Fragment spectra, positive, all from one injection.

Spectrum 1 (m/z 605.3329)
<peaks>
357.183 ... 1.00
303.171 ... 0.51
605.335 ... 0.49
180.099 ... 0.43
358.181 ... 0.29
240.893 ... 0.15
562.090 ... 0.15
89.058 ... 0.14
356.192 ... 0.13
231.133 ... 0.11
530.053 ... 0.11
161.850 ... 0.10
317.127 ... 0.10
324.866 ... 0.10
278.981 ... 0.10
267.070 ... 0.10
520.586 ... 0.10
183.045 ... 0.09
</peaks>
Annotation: Possibly a dimer of the ion at 303.171. Fragments with one fitting formula: 89.058 C4H9O2+. Elutes at 3.9 min.

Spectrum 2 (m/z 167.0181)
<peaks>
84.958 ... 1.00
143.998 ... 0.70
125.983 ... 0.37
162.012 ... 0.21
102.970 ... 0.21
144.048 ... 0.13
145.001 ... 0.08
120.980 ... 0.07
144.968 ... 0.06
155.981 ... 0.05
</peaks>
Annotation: Likely inorganic or metal-containing ion. (p = 0.80). Elutes at 3.9 min.

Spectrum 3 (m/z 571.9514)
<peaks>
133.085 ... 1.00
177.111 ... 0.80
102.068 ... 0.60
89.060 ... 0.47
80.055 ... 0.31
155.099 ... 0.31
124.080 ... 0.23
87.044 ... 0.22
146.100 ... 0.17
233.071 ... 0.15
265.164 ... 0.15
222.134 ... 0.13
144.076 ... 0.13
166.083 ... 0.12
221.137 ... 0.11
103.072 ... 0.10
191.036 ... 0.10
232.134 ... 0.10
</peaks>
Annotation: Fragments with one fitting formula: 89.060 C4H9O2+, 87.044 C4H7O2+. Commonly read as 89.060 (polyethylene glycol unit), though other structures fit. Elutes at 4.2 min.

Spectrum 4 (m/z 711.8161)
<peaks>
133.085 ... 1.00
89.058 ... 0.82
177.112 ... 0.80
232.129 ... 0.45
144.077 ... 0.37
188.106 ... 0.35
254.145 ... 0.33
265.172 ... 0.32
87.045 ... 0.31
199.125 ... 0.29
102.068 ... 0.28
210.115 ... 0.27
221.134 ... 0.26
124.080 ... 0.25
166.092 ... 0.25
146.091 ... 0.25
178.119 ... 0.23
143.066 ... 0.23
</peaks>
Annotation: Fragments with one fitting formula: 146.091 C5H12N3O2+, 87.045 C4H7O2+. Elutes at 4.3 min.

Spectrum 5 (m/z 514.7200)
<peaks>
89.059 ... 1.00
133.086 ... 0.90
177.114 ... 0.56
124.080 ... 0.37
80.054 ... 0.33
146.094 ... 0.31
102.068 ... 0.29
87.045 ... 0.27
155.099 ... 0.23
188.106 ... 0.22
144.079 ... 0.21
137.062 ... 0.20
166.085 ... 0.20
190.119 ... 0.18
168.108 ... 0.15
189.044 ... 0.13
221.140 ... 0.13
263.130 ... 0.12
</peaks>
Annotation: Fragments with one fitting formula: 89.059 C4H9O2+, 87.045 C4H7O2+. Commonly read as 89.059 (polyethylene glycol unit), though other structures fit. Elutes at 4.3 min.

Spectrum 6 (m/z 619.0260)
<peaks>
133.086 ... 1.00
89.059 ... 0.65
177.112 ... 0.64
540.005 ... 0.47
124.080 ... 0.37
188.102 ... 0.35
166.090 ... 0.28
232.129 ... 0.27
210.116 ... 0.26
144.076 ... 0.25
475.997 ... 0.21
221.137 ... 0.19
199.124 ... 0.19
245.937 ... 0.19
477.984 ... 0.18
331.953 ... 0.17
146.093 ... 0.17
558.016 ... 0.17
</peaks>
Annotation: Fragments with one fitting formula: 89.059 C4H9O2+. Commonly read as 89.059 (polyethylene glycol unit), though other structures fit. Elutes at 4.3 min.

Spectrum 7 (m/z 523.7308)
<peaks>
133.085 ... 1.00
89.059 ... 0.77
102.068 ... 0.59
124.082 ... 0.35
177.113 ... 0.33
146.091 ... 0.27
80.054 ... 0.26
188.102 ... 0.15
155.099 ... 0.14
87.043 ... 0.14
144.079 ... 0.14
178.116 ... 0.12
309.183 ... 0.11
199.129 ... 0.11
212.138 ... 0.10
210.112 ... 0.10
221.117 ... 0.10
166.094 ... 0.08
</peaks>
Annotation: Fragments with one fitting formula: 89.059 C4H9O2+. Commonly read as 89.059 (polyethylene glycol unit), though other structures fit. Elutes at 4.3 min.

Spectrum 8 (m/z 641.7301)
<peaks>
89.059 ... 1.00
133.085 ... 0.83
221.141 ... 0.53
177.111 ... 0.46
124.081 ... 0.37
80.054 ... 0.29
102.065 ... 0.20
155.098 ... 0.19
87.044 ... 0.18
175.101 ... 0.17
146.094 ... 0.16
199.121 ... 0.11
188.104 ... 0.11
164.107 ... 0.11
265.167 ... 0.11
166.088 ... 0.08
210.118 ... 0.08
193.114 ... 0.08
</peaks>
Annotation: Fragments with one fitting formula: 89.059 C4H9O2+, 87.044 C4H7O2+. Commonly read as 89.059 (polyethylene glycol unit), though other structures fit. Elutes at 4.4 min.

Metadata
Source: Homo sapiens
Mass spectrometer: impact
Study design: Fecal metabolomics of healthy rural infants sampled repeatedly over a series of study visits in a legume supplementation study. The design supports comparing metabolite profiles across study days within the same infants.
Clinical group: healthy
Extract: ethanol-water (9:1)
Time: day 0
Method: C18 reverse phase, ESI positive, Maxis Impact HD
Material: feces
Project: Malawi Legume Study
